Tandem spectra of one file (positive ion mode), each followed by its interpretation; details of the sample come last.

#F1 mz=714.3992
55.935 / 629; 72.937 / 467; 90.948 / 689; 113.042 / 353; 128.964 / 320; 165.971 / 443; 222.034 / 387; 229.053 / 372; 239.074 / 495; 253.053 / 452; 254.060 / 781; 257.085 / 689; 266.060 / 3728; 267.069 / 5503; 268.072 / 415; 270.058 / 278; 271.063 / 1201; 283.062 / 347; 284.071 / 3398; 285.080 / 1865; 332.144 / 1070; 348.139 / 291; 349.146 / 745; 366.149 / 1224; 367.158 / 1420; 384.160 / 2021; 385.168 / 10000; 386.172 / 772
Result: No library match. Candidate ion formulas, none certain: C43H56NO8+ 0.18. Elutes at 8.7 min.

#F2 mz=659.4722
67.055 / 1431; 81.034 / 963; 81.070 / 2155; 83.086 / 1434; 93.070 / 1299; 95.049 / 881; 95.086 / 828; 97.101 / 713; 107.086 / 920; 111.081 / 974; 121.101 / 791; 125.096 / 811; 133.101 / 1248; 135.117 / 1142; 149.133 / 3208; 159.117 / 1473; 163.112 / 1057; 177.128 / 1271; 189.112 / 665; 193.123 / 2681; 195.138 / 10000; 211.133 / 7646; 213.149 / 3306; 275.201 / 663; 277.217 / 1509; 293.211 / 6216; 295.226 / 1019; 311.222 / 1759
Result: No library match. Candidate ion formulas, none certain: C36H67O10+ 0.79. If right, neutral C36H66O10, [M+H]+. Assuming C36H67O10+: main product ions: 311.222 C18H31O4+, 295.226 C18H31O3+, 293.211 C18H29O3+, 277.217 C18H29O2+, 275.201 C18H27O2+, 213.149 C12H21O3+, 211.133 C12H19O3+, 195.138 C12H19O2+, 193.123 C12H17O2+, 189.112 C9H17O4+, 177.128 C12H17O+, 163.112 C11H15O+, 159.117 C12H15+, 149.133 C11H17+, 135.117 C10H15+, 133.101 C10H13+, 125.096 C8H13O+, 121.101 C9H13+, 111.081 C7H11O+, 107.086 C8H11+, 97.101 C7H13+, 95.086 C7H11+, 95.049 C6H7O+, 93.070 C7H9+, 83.086 C6H11+, 81.070 C6H9+, 81.034 C5H5O+, 67.055 C5H7+. Elutes at 8.7 min.

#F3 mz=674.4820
67.055 / 562 [C5H7+]; 69.070 / 573 [C5H9+]; 71.086 / 903 [C5H11+]; 81.034 / 730 [C5H5O+]; 81.070 / 546 [C6H9+]; 83.086 / 832 [C6H11+]; 95.049 / 512 [C6H7O+]; 97.101 / 572 [C7H13+]; 99.081 / 936 [C6H11O+]; 109.102 / 797 [C8H13+]; 121.101 / 622 [C9H13+]; 125.096 / 739 [C8H13O+]; 139.112 / 1953 [C9H15O+]; 155.107 / 1488 [C9H15O2+]; 157.123 / 5820 [C9H17O2+]; 163.112 / 1040 [C11H15O+]; 173.118 / 1570 [C9H17O3+]; 175.112 / 541 [C12H15O+]; 185.007 / 1266; 189.113 / 959 [C9H17O4+]; 193.123 / 2776 [C12H17O2+]; 195.138 / 706 [C12H19O2+]; 211.133 / 9517 [C12H19O3+]; 229.144 / 646 [C12H21O4+]; 275.201 / 1295 [C18H27O2+]; 293.212 / 10000 [C18H29O3+]; 311.222 / 8022 [C18H31O4+]; 349.040 / 1361
Result: Best ion formula, uncertain: C36H68NO10+. Elutes at 8.7 min.

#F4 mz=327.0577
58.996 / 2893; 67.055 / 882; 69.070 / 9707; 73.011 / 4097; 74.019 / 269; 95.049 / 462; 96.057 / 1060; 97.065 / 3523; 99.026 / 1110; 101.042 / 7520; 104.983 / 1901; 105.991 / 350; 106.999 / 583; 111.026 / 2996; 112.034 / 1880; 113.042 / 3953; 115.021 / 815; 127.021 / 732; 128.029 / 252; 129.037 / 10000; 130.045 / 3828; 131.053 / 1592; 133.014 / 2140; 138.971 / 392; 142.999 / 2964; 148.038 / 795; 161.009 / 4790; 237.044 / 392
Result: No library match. Candidate ion formulas, none certain: C12H15N4O3S2+ 0.50. Fragments with one fitting formula: 97.065 C6H9O+, 69.070 C5H9+, 67.055 C5H7+. Elutes at 8.8 min.

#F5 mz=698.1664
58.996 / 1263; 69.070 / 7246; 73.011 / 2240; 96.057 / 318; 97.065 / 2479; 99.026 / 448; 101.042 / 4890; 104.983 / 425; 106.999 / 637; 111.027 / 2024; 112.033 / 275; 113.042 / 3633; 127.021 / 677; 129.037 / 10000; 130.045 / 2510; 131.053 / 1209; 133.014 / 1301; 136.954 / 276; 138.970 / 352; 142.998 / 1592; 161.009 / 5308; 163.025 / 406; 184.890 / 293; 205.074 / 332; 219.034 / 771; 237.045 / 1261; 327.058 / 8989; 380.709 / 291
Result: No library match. No confident formula. Fragments with one fitting formula: 142.998 C5H3O5+, 97.065 C6H9O+, 69.070 C5H9+. Elutes at 8.8 min.

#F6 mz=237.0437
55.055 / 1049 [C4H7+]; 58.996 / 1052 [C2H3S+]; 67.055 / 617 [C5H7+]; 69.070 / 1766 [C5H9+]; 73.011 / 767 [C3H5S+]; 81.070 / 1069 [C6H9+]; 83.086 / 3589 [C6H11+]; 85.065 / 765 [C5H9O+]; 97.065 / 1550 [C6H9O+]; 99.026 / 883 [C5H7S+]; 101.042 / 5645 [C5H9S+]; 104.983 / 882 [C3H5S2+]; 109.101 / 687 [C8H13+]; 111.026 / 1153 [C6H7S+]; 112.034 / 2988; 113.042 / 9443 [C6H9S+]; 114.050 / 875; 115.058 / 1812 [C6H11S+]; 121.101 / 1091 [C9H13+]; 129.037 / 2432 [C6H9OS+]; 130.045 / 591; 131.053 / 6826 [C6H11OS+]; 142.999 / 1477 [C6H7S2+ (loss of C3H10OS)]; 145.014 / 1721 [C6H9S2+ (loss of C3H8OS)]; 155.089 / 1087 [C9H15S+ (loss of H2OS2)]; 161.009 / 878 [C6H9OS2+ (loss of C3H8S)]; 163.025 / 10000 [C6H11OS2+ (loss of C3H6S)]; 237.044 / 1851 [precursor]
Result: Best ion formula, uncertain: C9H17OS3+. Elutes at 8.8 min.

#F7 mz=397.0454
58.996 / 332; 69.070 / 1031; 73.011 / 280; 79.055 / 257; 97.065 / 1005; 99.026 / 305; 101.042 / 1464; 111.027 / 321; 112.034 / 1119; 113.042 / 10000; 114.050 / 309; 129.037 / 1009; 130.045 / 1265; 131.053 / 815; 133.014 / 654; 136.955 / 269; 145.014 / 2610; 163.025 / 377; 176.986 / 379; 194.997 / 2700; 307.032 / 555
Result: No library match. Candidate ion formulas, none certain: C14H13N4O8S+ 0.44. Fragments with one fitting formula: 97.065 C6H9O+, 69.070 C5H9+. Elutes at 8.8 min.

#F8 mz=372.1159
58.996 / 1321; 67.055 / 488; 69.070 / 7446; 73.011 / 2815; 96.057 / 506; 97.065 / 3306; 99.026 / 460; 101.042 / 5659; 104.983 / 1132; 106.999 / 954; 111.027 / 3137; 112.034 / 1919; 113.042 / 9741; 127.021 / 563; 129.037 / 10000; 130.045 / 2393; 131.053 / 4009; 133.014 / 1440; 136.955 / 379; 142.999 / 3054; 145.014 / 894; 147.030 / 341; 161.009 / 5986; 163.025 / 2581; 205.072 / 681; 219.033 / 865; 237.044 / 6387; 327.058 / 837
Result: Best ion formula, uncertain: C20H19O7+. What was isolated is the M+1 isotope of that ion. Elutes at 8.8 min.

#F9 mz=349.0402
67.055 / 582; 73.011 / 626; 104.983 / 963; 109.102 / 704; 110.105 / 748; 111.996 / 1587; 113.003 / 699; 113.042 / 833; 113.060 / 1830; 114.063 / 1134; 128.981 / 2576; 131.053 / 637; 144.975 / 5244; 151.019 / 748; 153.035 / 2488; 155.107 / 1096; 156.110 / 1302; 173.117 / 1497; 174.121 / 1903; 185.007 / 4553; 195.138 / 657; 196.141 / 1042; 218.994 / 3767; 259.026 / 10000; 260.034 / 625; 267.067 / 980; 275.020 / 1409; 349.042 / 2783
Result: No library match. No confident formula. Fragments with one fitting formula: 113.060 C6H9O2+, 109.102 C8H13+, 67.055 C5H7+. Elutes at 8.9 min.

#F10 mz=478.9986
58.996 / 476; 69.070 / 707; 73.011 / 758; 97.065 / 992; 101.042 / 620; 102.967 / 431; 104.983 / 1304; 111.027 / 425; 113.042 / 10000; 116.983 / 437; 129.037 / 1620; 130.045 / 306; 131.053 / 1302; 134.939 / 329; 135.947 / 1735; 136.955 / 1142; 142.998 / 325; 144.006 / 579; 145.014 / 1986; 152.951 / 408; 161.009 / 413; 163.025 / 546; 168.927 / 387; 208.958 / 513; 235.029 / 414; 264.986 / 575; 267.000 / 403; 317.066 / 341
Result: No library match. No confident formula. Fragments with one fitting formula: 97.065 C6H9O+, 69.070 C5H9+. Elutes at 8.9 min.

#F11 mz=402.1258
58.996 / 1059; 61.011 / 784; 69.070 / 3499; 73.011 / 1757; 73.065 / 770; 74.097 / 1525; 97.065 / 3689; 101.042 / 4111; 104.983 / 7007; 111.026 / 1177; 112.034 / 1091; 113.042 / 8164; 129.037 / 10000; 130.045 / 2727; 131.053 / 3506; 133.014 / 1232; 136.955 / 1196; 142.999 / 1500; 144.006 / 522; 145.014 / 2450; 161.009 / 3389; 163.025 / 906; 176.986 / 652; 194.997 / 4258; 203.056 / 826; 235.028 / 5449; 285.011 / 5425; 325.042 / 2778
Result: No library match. Candidate ion formulas, none certain: C14H28NO8S2+ 0.49. Fragments with one fitting formula: 97.065 C6H9O+, 74.097 C4H12N+, 73.065 C4H9O+, 69.070 C5H9+. Elutes at 8.9 min.

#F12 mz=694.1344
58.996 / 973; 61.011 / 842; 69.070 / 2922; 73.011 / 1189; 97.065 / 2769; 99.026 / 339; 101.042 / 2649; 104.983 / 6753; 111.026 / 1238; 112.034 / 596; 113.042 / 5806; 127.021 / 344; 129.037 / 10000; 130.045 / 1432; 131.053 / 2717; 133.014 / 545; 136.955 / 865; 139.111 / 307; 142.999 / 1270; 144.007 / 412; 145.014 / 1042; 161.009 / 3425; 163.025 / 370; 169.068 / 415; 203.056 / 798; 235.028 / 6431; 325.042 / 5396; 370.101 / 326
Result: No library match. No confident formula. Fragments with one fitting formula: 97.065 C6H9O+, 69.070 C5H9+. Elutes at 8.9 min.

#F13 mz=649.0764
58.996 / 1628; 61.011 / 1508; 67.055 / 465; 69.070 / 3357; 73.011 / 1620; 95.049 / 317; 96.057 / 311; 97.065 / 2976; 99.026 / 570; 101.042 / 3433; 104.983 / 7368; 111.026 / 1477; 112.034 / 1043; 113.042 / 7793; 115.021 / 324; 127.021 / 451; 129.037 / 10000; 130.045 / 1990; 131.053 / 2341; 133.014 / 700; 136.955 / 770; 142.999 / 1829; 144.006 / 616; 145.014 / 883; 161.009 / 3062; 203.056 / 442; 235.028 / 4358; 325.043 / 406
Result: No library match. No confident formula. Fragments with one fitting formula: 97.065 C6H9O+, 69.070 C5H9+. Elutes at 8.9 min.

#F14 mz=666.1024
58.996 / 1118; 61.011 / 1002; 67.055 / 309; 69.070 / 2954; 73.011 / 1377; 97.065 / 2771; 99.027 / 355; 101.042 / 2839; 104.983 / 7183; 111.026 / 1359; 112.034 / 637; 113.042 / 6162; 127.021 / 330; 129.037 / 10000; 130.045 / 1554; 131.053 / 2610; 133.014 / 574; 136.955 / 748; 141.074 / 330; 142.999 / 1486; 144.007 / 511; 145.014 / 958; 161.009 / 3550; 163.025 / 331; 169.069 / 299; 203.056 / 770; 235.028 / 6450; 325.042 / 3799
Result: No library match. No confident formula. Fragments with one fitting formula: 97.065 C6H9O+, 69.070 C5H9+. Elutes at 8.9 min.

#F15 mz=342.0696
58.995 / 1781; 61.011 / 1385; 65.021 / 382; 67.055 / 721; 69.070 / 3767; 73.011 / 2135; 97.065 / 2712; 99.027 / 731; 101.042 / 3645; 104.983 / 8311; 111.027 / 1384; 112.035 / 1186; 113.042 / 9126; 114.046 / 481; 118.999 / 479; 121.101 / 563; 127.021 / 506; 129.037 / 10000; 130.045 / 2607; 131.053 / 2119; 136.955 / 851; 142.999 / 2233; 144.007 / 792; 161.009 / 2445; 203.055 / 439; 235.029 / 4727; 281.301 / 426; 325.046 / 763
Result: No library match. No confident formula. Fragments with one fitting formula: 121.101 C9H13+, 97.065 C6H9O+, 69.070 C5H9+, 67.055 C5H7+. Elutes at 8.9 min.

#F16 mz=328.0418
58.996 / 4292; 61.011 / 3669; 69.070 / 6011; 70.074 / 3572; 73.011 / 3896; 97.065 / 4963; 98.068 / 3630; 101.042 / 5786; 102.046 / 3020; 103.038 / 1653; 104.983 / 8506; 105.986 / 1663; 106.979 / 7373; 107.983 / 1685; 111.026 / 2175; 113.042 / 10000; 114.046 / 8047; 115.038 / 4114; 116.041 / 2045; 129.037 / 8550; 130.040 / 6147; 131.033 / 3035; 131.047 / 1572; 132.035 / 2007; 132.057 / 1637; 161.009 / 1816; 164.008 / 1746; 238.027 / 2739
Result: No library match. Candidate ion formulas, none certain: C12H14N3O4S2+ 0.36. Fragments with one fitting formula: 97.065 C6H9O+, 69.070 C5H9+. Elutes at 8.9 min.

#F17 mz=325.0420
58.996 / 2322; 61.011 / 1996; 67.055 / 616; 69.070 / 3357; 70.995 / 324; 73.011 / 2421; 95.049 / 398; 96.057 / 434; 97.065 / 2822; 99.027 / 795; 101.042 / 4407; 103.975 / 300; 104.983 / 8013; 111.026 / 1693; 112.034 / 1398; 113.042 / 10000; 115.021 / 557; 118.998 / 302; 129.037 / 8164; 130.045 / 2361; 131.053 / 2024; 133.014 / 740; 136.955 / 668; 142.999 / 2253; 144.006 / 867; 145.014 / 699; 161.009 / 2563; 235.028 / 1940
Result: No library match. Candidate ion formulas, none certain: C12H13N4O3S2+ 0.59. If right, neutral C12H12N4O3S2, [M+H]+. Assuming C12H13N4O3S2+: fragment formulas: 235.028 C9H7N4O2S+, 142.999 C6H7S2+, 129.037 C6H9OS+, 115.021 C5H7OS+, 113.042 C6H9S+, 111.026 C6H7S+, 104.983 C3H5S2+, 101.042 C5H9S+, 99.027 C5H7S+, 97.065 C6H9O+, 73.011 C3H5S+, 69.070 C5H9+, 67.055 C5H7+, 61.011 C2H5S+, 58.996 C2H3S+. Elutes at 9.0 min.

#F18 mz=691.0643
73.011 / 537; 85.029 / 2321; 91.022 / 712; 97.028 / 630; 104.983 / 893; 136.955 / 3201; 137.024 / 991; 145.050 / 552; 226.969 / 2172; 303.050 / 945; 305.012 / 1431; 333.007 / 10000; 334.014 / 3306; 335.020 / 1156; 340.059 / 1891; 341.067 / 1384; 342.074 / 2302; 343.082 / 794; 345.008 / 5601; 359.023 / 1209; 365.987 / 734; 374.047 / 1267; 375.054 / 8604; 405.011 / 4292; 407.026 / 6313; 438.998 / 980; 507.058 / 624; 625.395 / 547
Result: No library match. No confident formula. Fragments with one fitting formula: 97.028 C5H5O2+, 85.029 C4H5O2+. Elutes at 9.0 min.

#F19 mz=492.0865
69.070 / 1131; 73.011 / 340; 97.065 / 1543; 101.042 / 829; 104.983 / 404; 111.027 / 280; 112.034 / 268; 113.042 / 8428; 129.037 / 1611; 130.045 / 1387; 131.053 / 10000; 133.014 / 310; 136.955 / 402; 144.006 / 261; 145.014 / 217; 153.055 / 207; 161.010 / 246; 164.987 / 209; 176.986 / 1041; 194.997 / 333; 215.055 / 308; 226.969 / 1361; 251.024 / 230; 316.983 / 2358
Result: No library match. No confident formula. Fragments with one fitting formula: 97.065 C6H9O+, 69.070 C5H9+. Elutes at 9.1 min.

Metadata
MS platform: Q Exactive
Extract: methanol-water 1:1
Method: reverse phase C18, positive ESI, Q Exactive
Material: Onions
Title: Burger ingredients common human diet
Accession: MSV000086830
